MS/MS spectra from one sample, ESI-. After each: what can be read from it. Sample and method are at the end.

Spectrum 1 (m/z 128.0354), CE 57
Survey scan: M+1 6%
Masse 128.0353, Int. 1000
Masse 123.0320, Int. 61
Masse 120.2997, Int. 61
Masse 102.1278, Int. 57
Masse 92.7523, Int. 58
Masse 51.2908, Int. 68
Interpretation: Composition C5H6NO3-; not identified further. This scan alone may not settle the call. RT 3.1 min.

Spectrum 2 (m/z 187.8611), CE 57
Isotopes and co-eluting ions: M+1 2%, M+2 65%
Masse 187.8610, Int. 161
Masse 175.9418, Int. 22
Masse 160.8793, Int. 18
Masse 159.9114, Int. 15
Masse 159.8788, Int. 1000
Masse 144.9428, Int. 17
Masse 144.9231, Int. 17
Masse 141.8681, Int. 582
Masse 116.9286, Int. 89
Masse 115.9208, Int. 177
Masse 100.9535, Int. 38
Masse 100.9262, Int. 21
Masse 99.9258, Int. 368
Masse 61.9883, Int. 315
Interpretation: Likely inorganic or metal-containing ion. RT 3.2 min.

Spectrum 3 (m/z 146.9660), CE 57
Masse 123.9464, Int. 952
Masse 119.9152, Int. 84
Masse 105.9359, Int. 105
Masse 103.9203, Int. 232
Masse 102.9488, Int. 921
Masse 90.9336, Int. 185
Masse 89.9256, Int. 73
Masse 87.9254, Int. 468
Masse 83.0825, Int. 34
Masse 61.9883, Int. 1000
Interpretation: Likely inorganic or metal-containing ion. The spectrum may be mixed. RT 3.2 min.

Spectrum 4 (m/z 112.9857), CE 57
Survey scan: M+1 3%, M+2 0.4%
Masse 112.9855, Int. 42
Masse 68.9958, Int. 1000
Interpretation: Likely Trifluoroacetic acid, O=C(O)C(F)(F)F (C2HF3O2, [M-H]-). This scan alone may not settle the call. RT 3.2 min.
Annotated peaks: m/z 112.9855 C2F3O2- precursor | m/z 68.9958 CF3- (loss of CO2)
Possible structures for C2HF3O2 [M-H]- (probability): 0.76 Trifluoroacetic acid, O=C(O)C(F)(F)F | 0.24 none of these

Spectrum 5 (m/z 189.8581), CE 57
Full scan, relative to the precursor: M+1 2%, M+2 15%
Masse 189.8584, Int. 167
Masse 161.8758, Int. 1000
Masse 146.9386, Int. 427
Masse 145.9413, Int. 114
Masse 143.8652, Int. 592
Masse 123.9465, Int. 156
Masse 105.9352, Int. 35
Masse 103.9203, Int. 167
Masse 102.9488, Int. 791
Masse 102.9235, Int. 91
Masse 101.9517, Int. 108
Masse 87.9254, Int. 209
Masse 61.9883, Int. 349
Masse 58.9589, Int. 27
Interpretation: Likely inorganic or metal-containing ion. RT 3.2 min.

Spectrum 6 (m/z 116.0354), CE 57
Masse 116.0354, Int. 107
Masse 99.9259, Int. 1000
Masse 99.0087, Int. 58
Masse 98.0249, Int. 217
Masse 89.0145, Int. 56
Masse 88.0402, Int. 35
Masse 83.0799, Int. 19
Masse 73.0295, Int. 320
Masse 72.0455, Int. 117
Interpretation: Composition C4H6NO3-; not identified further. Some main peaks are unassigned, so the spectrum may be mixed. The spectrum may be mixed. RT 3.2 min.

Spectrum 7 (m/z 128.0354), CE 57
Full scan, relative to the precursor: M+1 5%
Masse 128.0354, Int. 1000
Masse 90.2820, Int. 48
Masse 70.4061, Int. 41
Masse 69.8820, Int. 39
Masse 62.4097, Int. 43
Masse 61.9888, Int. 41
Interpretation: Composition C5H6NO3-; not identified further. This scan alone may not settle the call. RT 3.2 min.

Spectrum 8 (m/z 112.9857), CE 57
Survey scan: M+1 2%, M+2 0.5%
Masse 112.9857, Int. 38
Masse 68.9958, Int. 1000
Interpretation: Tentatively Trifluoroacetic acid, O=C(O)C(F)(F)F (C2HF3O2, [M-H]-). Class: Carboxylic acids and derivatives. This scan alone may not settle the call. RT 3.2 min.
Annotated peaks: m/z 112.9857 C2F3O2- precursor | m/z 68.9958 CF3- (loss of CO2)
Possible structures for C2HF3O2 [M-H]- (probability): 0.65 Trifluoroacetic acid, O=C(O)C(F)(F)F | 0.03 2,2-difluoro-2-hydroxyacetyl fluoride, O=C(F)C(O)(F)F | 0.32 none of these

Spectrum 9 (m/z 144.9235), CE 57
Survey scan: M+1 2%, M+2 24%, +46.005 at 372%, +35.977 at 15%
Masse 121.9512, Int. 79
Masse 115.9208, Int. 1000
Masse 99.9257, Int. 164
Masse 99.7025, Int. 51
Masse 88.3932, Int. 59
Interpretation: Likely inorganic or metal-containing ion. RT 3.2 min.

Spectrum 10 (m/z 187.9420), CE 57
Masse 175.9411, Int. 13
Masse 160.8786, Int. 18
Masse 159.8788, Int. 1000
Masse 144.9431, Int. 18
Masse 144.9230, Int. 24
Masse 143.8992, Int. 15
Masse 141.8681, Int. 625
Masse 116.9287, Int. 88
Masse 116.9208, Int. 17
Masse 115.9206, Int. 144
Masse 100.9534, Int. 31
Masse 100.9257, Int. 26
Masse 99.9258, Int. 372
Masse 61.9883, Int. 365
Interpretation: Likely inorganic or metal-containing ion. The spectrum may be mixed. RT 3.3 min.

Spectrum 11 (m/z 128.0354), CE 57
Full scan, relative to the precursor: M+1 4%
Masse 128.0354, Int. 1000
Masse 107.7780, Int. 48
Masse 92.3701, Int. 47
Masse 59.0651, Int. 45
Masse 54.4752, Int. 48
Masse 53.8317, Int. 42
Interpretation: Composition C5H6NO3-; not identified further. This scan alone may not settle the call. RT 3.3 min.

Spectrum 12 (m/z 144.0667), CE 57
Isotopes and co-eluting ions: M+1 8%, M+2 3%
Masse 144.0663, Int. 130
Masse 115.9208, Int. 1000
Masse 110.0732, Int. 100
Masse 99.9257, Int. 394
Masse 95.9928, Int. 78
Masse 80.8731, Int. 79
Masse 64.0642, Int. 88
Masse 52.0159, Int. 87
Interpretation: Ion formula probably C6H10NO3-. This scan alone may not settle the call. Some main peaks are unassigned, so the spectrum may be mixed. RT 3.3 min.

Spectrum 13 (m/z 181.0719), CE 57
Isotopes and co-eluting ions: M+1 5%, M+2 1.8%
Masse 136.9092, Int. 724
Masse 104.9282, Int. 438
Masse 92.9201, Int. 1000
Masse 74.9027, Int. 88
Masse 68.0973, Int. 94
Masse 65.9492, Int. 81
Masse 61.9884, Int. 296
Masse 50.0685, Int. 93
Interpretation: Ion formula probably C6H13O6-. Some main peaks are unassigned, so the spectrum may be mixed. RT 3.4 min.

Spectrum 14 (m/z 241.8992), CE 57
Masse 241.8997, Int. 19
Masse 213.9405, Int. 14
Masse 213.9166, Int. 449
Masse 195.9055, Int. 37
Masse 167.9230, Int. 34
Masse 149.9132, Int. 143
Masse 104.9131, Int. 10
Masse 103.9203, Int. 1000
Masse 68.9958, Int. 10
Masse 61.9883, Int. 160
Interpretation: Likely inorganic or metal-containing ion. RT 3.4 min.

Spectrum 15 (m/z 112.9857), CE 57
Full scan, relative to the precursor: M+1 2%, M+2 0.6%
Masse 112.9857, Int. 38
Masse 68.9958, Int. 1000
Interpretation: Tentatively Trifluoroacetic acid, O=C(O)C(F)(F)F (C2HF3O2, [M-H]-). Class: Carboxylic acids and derivatives. This scan alone may not settle the call. RT 3.4 min.
Annotated peaks: m/z 112.9857 C2F3O2- precursor | m/z 68.9958 CF3- (loss of CO2)
Possible structures for C2HF3O2 [M-H]- (probability): 0.65 Trifluoroacetic acid, O=C(O)C(F)(F)F | 0.03 2,2-difluoro-2-hydroxyacetyl fluoride, O=C(F)C(O)(F)F | 0.32 none of these

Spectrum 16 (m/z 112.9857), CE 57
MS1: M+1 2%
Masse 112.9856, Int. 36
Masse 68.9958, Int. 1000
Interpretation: Tentatively Trifluoroacetic acid, O=C(O)C(F)(F)F (C2HF3O2, [M-H]-). This scan alone may not settle the call. RT 3.5 min.
Annotated peaks: m/z 112.9856 C2F3O2- precursor | m/z 68.9958 CF3- (loss of CO2)
Possible structures for C2HF3O2 [M-H]- (probability): 0.65 Trifluoroacetic acid, O=C(O)C(F)(F)F | 0.03 2,2-difluoro-2-hydroxyacetyl fluoride, O=C(F)C(O)(F)F | 0.32 none of these

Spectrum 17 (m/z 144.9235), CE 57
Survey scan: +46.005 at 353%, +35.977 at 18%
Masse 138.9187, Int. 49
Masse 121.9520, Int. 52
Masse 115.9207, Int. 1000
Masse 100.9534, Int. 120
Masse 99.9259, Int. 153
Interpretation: Likely inorganic or metal-containing ion. RT 3.5 min.

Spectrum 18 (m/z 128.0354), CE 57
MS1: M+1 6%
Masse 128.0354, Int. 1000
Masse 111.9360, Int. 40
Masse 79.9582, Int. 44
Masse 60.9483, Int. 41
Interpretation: Ion formula probably C5H6NO3-. RT 3.5 min.

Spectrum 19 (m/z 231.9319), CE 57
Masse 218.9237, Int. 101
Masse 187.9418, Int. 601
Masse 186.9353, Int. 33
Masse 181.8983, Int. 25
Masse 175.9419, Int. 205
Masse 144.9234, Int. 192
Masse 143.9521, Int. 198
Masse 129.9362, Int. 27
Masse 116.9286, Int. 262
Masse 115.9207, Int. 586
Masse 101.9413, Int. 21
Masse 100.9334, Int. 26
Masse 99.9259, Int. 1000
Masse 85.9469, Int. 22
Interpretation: Likely inorganic or metal-containing ion. RT 3.5 min.

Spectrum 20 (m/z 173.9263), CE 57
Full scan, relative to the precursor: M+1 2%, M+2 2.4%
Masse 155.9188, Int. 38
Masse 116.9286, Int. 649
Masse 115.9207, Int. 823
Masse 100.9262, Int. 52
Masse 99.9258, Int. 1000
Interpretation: Likely metal adduct ion. RT 3.6 min.

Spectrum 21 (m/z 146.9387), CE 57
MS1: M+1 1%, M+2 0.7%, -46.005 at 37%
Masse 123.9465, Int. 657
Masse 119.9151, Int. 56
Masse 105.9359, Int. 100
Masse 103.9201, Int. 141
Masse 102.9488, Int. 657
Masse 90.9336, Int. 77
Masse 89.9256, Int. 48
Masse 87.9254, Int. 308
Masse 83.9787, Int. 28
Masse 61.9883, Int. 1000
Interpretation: Likely inorganic or metal-containing ion. RT 3.6 min.

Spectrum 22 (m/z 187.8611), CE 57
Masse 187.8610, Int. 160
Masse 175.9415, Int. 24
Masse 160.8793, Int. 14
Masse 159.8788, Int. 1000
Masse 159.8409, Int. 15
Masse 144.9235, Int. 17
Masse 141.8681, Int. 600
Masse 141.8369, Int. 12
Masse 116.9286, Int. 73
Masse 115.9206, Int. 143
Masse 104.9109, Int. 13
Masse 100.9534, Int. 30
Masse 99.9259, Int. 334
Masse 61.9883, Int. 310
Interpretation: Likely inorganic or metal-containing ion. RT 3.6 min.

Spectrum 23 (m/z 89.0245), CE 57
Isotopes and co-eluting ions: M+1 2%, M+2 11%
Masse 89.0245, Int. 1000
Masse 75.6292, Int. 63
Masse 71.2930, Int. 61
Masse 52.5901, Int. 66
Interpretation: Composition C3H5O3-; not identified further. This scan alone may not settle the call. RT 3.7 min.

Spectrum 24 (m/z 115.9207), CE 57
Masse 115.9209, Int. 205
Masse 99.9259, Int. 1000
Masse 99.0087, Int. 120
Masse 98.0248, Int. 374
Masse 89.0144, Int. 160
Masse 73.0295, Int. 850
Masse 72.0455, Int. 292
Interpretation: Not annotated. RT 3.7 min.

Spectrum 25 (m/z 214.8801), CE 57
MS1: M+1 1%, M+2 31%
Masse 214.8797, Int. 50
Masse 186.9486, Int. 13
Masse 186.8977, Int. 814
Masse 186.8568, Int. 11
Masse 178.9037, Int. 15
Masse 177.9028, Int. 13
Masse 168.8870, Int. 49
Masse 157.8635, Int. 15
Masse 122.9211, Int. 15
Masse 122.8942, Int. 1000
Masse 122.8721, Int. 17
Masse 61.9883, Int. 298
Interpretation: Likely inorganic or metal-containing ion. RT 3.7 min.

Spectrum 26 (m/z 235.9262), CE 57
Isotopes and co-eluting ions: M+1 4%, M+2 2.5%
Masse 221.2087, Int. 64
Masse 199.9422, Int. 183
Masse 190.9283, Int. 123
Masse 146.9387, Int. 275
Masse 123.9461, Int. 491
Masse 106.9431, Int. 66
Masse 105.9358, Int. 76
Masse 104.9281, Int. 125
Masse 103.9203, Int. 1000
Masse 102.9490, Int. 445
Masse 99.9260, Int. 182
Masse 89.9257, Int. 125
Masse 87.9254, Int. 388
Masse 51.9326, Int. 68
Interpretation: Likely inorganic or metal-containing ion. RT 3.7 min.

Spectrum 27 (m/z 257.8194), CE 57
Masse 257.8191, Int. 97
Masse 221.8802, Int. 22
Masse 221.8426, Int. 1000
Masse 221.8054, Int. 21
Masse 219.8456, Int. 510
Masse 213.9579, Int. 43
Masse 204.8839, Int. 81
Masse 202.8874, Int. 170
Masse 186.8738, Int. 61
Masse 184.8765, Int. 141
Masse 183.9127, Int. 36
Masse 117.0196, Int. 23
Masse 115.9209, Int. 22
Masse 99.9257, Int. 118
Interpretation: Likely inorganic or metal-containing ion. RT 3.7 min.

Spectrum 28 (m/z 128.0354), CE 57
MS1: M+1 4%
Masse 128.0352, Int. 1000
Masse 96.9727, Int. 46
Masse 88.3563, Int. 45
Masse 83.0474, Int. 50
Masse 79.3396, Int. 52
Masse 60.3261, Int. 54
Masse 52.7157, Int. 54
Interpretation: Composition C5H6NO3-; not identified further. This scan alone may not settle the call. RT 3.8 min.

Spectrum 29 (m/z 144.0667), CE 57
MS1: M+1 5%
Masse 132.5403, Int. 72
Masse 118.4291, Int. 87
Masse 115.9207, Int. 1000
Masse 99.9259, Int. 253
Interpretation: Composition C6H10NO3-; not identified further. This scan alone may not settle the call. Some main peaks are unassigned, so the spectrum may be mixed. RT 3.8 min.

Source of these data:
Species named by the depositors: Eggerthella lenta
MS platform: Thermo Q Exactive HF hybrid Orbitrap
Run details: time point: TP3; material: Bacterial culture supernatant; time: 44; arg group: HR; strain: c; chromatography: HILIC; ACQUITY UPLC BEH Amide (150 x 2.1mm,1.7um)
Data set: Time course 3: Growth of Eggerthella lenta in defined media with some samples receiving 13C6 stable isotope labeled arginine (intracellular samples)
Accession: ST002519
